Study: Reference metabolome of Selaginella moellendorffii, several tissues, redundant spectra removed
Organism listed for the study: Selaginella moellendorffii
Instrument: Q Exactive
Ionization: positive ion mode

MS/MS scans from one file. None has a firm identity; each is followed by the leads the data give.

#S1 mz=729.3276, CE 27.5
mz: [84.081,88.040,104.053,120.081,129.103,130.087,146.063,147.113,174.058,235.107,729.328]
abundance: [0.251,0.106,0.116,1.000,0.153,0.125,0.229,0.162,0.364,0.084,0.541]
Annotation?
Small ions: 147.113 C6H15N2O2+, 130.087 C6H12NO2+, 129.103 C6H13N2O+, 120.081 C8H10N+, 88.040 C3H6NO2+, 84.081 C5H10N+. Often a marker: 120.081 (phenylalanine immonium), 84.081 (lysine or pipecolate immonium); isomers are possible.

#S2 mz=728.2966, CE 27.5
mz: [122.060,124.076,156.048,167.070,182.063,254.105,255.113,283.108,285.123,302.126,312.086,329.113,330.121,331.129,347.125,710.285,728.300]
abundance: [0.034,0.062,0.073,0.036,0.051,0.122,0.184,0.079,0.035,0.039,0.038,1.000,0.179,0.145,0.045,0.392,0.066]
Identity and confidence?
Neutral losses: H2O to 710.285. Small ions: 124.076 C7H10NO+.

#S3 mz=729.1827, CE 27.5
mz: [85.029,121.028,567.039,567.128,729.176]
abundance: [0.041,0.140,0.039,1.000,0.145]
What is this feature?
Tentatively COc1cc(O)c2c(=O)cc(-c3ccc(OC)c(-c4c(OC5OC(CO)C(O)C(O)C5O)cc(O)c5c(=O)cc(-c6ccc(O)cc6)oc45)c3)oc2c1 or a related isomer (C38H32O15, [M+H]+).
Peak assignments: 729.176 precursor | 567.128 C32H23O10+ | 121.028 C7H5O2+ | 85.029 C4H5O2+

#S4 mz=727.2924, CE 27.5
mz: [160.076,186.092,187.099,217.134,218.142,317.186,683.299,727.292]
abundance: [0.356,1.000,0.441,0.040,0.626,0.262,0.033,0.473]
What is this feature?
Ranked ion formulas (unconfirmed): C33H47N2O16+ (score 0.28, explains 95%).

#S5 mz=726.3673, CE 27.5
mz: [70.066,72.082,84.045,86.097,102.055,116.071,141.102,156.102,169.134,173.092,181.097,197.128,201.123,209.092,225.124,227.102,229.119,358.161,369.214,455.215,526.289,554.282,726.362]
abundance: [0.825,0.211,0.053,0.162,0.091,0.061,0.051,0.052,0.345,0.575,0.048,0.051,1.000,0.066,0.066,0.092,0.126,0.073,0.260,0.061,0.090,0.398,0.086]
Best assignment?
Small ions: 173.092 C7H13N2O3+, 169.134 C9H17N2O+, 156.102 C8H14NO2+, 141.102 C7H13N2O+, 116.071 C5H10NO2+, 102.055 C4H8NO2+, 86.097 C5H12N+, 84.045 C4H6NO+. Often a marker: 86.097 (leucine or isoleucine immonium); isomers are possible.

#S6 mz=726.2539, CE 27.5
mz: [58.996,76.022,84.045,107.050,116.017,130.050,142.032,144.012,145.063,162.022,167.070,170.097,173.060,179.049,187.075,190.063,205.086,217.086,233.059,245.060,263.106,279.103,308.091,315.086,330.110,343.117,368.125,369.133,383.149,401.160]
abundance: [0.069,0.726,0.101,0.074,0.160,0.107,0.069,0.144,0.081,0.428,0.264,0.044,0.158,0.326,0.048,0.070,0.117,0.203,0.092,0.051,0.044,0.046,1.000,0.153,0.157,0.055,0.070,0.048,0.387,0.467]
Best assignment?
Small ions: 130.050 C5H8NO3+, 107.050 C7H7O+, 84.045 C4H6NO+.

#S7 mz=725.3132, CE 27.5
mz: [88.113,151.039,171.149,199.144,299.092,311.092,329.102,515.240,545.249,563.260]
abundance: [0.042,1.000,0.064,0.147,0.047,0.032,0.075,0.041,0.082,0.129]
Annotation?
Ranked ion formulas (unconfirmed): C34H49N2O15+ (score 0.27, explains 100%). Neutral losses: C6H10O5 to 563.260. Small ions: 171.149 C9H19N2O+.

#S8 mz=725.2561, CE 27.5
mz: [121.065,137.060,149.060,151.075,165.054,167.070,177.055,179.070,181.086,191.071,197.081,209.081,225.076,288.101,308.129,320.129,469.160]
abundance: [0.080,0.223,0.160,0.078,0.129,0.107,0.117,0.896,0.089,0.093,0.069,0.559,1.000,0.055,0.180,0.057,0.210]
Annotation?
Ranked ion formulas (unconfirmed): C36H41N2O14+ (score 0.25, explains 97%). Small ions: 121.065 C8H9O+.

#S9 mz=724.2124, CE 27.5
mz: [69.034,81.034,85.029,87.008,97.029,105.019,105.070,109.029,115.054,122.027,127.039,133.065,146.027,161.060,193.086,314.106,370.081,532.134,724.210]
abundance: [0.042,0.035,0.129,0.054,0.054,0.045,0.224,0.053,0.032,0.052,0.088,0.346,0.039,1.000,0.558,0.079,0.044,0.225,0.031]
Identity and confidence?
Small ions: 127.039 C6H7O3+, 109.029 C6H5O2+, 105.070 C8H9+, 97.029 C5H5O2+, 87.008 C3H3O3+, 85.029 C4H5O2+.

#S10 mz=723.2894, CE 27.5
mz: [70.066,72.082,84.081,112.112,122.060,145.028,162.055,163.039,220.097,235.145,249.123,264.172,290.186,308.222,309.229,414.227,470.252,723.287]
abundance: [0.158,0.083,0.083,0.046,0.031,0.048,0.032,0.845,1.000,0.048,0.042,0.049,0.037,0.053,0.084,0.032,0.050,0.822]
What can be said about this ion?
Ranked ion formulas (unconfirmed): C39H44N2NaO10+ (score 0.09, explains 80%). Small ions: 84.081 C5H10N+.

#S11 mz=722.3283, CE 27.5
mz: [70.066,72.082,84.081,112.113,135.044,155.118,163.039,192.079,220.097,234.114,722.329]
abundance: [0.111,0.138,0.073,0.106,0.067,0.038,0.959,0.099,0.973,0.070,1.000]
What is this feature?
Ranked ion formulas (unconfirmed): C38H48N3O11+ (score 0.14, explains 83%). Small ions: 112.113 C7H14N+, 84.081 C5H10N+.

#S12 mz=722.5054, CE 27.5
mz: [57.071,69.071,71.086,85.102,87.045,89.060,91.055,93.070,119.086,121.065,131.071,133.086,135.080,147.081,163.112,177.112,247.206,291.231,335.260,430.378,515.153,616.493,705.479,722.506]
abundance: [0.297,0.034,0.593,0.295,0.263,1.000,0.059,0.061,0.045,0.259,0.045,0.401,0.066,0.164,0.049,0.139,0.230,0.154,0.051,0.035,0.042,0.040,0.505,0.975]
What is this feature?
Tentatively CCCCCCCCCc1ccc(OCCOCCOCCOCCOCCOCCOCCOCCOCCOCCOCCO)cc1 or a related isomer (C37H68O12, [M+NH4]+). Class: Phenol ethers.
Peak assignments: 722.506 precursor | 705.479 C37H69O12+ loss of NH3 | 291.231 C19H31O2+ | 247.206 C17H27O+ | 177.112 C8H17O4+ | 163.112 C11H15O+ | 147.081 C10H11O+ | 135.080 C9H11O+ | 133.086 C6H13O3+ | 131.071 C6H11O3+ | 121.065 C8H9O+ | 119.086 C9H11+ | 93.070 C7H9+ | 91.055 C7H7+ | 89.060 C4H9O2+ | 87.045 C4H7O2+ | 85.102 C6H13+ | 71.086 C5H11+ | 57.071 C4H9+
Ranked candidates for C37H68O12 [M+NH4]+: 0.37 CCCCCCCCCc1ccc(OCCOCCOCCOCCOCCOCCOCCOCCOCCOCCOCCO)cc1 | 0.11 CCCCCCC(C)(C)c1ccc(OCCOCCOCCOCCOCCOCCOCCOCCOCCOCCOCCO)cc1 | 0.06 CCC(C)CCC(CC)c1ccc(OCCOCCOCCOCCOCCOCCOCCOCCOCCOCCOCCO)cc1 | 0.46 something else

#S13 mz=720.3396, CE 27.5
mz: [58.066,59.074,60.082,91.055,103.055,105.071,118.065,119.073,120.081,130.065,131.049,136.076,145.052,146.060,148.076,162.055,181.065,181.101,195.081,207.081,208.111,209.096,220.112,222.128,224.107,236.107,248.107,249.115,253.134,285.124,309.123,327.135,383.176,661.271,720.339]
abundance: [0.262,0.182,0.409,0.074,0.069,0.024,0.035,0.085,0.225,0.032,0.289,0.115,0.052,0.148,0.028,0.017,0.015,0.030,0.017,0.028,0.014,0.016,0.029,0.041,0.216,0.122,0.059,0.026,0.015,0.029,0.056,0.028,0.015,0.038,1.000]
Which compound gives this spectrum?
Ion formula probably C41H46N5O7+.
Peak assignments: 720.339 precursor | 327.135 C18H19N2O4+ | 309.123 C18H17N2O3+ | 285.124 C16H17N2O3+ | 249.115 C15H13N4+ | 248.107 C17H14NO+ | 236.107 C16H14NO+ | 224.107 C15H14NO+ | 222.128 C16H16N+ | 220.112 C16H14N+ | 207.081 C15H11O+ | 195.081 C14H11O+ | 181.101 C14H13+ | 162.055 C9H8NO2+ | 148.076 C9H10NO+ | 146.060 C9H8NO+ | 145.052 C9H7NO+• | 136.076 C8H10NO+ | 131.049 C9H7O+ | 130.065 C9H8N+ | 120.081 C8H10N+ | 119.073 C8H9N+• | 118.065 C8H8N+ | 105.071 C8H9+ | 103.055 C8H7+ | 91.055 C7H7+ | 60.082 C3H10N+ | 58.066 C3H8N+

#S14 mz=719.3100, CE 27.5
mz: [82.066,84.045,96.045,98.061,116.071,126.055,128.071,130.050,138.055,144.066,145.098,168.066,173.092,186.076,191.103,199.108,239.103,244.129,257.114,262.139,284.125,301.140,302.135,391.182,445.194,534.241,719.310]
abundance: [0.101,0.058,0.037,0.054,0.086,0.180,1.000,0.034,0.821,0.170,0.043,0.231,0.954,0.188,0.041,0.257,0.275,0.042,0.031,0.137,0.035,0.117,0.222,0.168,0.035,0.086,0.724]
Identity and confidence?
Likely formula C29H46N6O15 ([M+H]+, ion C29H47N6O15+).
Peak assignments: 719.310 precursor | 302.135 C12H20N3O6+ | 301.140 C13H21N2O6+ | 262.139 C10H20N3O5+ | 239.103 C11H15N2O4+ | 199.108 C9H15N2O3+ | 191.103 C7H15N2O4+ | 186.076 C8H12NO4+ | 173.092 C7H13N2O3+ | 168.066 C8H10NO3+ | 145.098 C6H13N2O2+ | 144.066 C6H10NO3+ | 138.055 C7H8NO2+ | 128.071 C6H10NO2+ | 126.055 C6H8NO2+ | 116.071 C5H10NO2+ | 98.061 C5H8NO+ | 84.045 C4H6NO+ | 82.066 C5H8N+
Ranked candidates: 0.06 CC(=O)NC1C(O)OC(CO)C(O)C1OC(C)C(=O)NC(C)C(=O)NC(CCC(=O)NC(CCCC(N)C(=O)O)C(=O)NC(C)C(=O)O)C(=O)O as [M+H-H2O]+ | 0.06 CC(=O)NC1C2OCC(O2)C(O)C1OC(C)C(=O)NC(C)C(=O)NC(CCC(=O)NC(CCCC(N)C(=O)O)C(=O)NC(C)C(=O)O)C(=O)O as [M+H]+ (in silico) | 0.03 CC(=O)NC1C2OCC(O2)C(O)C1OC(C)C(=O)NC(C)C(=O)NC(CCC(=O)O)C(=O)NC(CCCC(N)C(=O)O)C(=O)NC(C)C(=O)O as [M+H]+ | 0.85 something else

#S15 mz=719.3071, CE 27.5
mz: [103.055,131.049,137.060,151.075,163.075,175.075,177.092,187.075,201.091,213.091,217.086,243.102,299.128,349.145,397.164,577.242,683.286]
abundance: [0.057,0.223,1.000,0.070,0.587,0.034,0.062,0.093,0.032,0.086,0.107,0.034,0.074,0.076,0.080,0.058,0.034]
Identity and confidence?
Ion formula probably C40H47O12+.
Peak assignments: 577.242 C33H37O9+ | 397.164 C23H25O6+ | 349.145 C22H21O4+ | 299.128 C18H19O4+ | 217.086 C13H13O3+ | 213.091 C14H13O2+ | 187.075 C12H11O2+ | 177.092 C11H13O2+ | 163.075 C10H11O2+ | 151.075 C9H11O2+ | 137.060 C8H9O2+ | 131.049 C9H7O+ | 103.055 C8H7+

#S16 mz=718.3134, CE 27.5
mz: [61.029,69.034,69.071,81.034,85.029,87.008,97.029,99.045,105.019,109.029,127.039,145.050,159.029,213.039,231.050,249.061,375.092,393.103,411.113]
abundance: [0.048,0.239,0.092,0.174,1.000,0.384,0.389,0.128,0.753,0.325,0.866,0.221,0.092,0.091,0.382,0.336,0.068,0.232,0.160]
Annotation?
Likely formula C29H48O19 ([M+NH4]+, ion C29H52NO19+).
Peak assignments: 411.113 C15H23O13+ | 393.103 C15H21O12+ | 375.092 C15H19O11+ | 249.061 C9H13O8+ | 231.050 C9H11O7+ | 213.039 C9H9O6+ | 159.029 C6H7O5+ | 145.050 C6H9O4+ | 127.039 C6H7O3+ | 109.029 C6H5O2+ | 105.019 C3H5O4+ | 99.045 C5H7O2+ | 97.029 C5H5O2+ | 87.008 C3H3O3+ | 85.029 C4H5O2+ | 81.034 C5H5O+ | 69.071 C5H9+ | 69.034 C4H5O+ | 61.029 C2H5O2+
